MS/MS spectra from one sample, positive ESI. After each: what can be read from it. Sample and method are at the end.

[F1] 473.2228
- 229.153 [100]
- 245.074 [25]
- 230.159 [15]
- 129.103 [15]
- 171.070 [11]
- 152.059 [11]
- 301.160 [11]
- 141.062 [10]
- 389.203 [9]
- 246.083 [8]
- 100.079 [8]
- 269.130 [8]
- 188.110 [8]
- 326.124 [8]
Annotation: No confident formula. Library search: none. Observed at 2.8 min.

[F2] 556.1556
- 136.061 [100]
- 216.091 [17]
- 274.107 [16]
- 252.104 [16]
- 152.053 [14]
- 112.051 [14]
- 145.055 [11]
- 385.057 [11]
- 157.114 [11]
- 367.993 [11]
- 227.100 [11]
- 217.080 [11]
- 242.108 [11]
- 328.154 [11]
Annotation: No confident formula. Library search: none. Observed at 2.7 min.

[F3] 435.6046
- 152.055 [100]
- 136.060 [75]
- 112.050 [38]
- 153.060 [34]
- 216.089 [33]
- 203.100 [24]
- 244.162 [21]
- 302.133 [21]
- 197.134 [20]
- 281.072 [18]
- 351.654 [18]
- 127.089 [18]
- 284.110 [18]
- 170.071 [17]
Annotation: No confident formula. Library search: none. Observed at 2.7 min.

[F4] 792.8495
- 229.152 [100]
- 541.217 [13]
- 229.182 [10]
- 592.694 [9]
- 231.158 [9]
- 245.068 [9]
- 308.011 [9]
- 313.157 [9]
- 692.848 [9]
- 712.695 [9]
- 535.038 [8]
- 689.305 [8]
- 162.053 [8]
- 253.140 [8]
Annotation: No confident formula. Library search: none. Observed at 4.6 min.

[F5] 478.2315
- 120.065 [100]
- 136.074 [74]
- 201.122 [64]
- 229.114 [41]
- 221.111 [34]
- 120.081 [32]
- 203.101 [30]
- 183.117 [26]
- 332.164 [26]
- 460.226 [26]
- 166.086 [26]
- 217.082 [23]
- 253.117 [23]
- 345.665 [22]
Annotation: Small ions: 120.081 C8H10N+, 120.065 C4H10NO3+. Commonly read as 120.081 (phenylalanine immonium), though other structures fit. No confident formula. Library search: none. Observed at 3.7 min.

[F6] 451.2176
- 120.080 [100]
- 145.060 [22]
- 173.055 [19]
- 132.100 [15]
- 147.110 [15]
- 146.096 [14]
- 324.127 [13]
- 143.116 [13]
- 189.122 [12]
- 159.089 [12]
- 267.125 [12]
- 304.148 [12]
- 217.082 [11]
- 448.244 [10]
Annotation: Small ions: 173.055 C6H9N2O4+, 146.096 C10H12N+, 145.060 C5H9N2O3+. No confident formula. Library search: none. Observed at 3.7 min.

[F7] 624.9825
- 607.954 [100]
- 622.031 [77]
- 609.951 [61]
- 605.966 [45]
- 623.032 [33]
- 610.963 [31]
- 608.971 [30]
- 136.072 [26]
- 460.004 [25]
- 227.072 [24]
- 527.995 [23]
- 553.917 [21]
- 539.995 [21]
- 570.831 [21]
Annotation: Mass differences fit NH3 to 607.954. No confident formula. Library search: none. Observed at 4.9 min.

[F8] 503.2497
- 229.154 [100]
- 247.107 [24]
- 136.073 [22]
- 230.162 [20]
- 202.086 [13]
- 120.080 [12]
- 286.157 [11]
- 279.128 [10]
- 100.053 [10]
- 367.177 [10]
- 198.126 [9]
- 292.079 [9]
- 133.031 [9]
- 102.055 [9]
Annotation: Small ions: 120.080 C8H10N+, 102.055 C4H8NO2+. No confident formula. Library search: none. Observed at 4.3 min.

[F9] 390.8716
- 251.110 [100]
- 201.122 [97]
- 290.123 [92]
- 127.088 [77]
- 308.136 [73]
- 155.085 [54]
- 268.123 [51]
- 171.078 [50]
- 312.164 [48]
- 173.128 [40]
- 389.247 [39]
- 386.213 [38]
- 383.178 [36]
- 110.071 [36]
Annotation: Small ions: 155.085 C12H11+. No confident formula. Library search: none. Observed at 2.9 min.

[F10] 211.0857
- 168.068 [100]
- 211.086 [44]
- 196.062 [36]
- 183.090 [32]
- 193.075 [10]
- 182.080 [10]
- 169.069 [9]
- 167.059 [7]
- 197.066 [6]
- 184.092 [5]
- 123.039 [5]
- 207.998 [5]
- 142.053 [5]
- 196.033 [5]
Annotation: [M+H]+ of C13H10N2O; best candidate, uncertain: Pyocyanin, C[n+]1c2ccccc2nc2c([O-])cccc21. Class: Diazanaphthalenes. Observed at 2.6 min.
Chance of each structure for C13H10N2O [M+H]+: Pyocyanin, C[n+]1c2ccccc2nc2c([O-])cccc21, p=57%; something else, p=43%
Fragment ions: 167.059 = C11H7N2+ loss of C2H4O; 168.068 = C11H8N2+•; 183.090 = C12H11N2+ loss of CO; 193.075 = C13H9N2+ loss of H2O; 196.062 = C12H8N2O+•; 211.086 = C13H11N2O+ precursor

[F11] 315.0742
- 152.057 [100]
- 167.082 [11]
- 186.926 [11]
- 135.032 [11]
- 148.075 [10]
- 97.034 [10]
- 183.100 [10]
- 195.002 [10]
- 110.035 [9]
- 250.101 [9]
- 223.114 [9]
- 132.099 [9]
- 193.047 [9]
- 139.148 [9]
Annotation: Formula candidates: C11H15N4O5S+ (60% of fragment height). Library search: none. Observed at 2.0 min.

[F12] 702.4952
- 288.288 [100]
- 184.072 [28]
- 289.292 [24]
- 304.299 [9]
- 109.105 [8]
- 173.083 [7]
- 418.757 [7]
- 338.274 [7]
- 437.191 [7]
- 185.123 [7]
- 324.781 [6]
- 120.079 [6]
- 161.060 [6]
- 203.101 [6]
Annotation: Tentative composition C41H68NO8+. This scan alone may not settle the call. Observed at 6.0 min.
Fragment ions: 161.060 = C10H9O2+; 184.072 = C9H12O4+•; 288.288 = C17H38NO2+; 304.299 = C21H38N+

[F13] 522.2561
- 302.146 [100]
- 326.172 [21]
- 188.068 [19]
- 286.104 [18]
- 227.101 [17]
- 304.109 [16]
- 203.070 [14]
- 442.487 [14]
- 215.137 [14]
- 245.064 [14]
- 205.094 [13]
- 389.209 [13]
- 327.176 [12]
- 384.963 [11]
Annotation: No confident formula. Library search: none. Observed at 4.8 min.

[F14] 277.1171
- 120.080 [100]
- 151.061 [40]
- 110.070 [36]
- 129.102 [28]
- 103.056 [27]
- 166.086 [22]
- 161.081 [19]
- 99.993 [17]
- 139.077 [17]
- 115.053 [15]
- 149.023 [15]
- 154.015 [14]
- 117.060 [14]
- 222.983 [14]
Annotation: Likely formula C14H16N2O4 ([M+H]+, ion C14H17N2O4+). Observed at 3.7 min.

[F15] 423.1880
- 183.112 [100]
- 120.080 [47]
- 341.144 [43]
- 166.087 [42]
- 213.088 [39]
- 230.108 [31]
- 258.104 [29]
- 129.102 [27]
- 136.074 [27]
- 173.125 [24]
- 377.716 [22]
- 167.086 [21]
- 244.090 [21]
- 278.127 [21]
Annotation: Small ions: 166.087 C9H12NO2+, 120.080 C8H10N+. Commonly read as 120.080 (phenylalanine immonium), though other structures fit. No confident formula. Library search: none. Observed at 4.2 min.

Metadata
Sample origin: Homo sapiens
Acquired on: maXis
Material: cystic fibrosis sputum
Treatment: culture in medium at set pH
Clinical group: cystic fibrosis
Dose: pH 8.5
Dataset: WinCF pH Experiment Dec 2015
Tags: Cystic Fibrosis
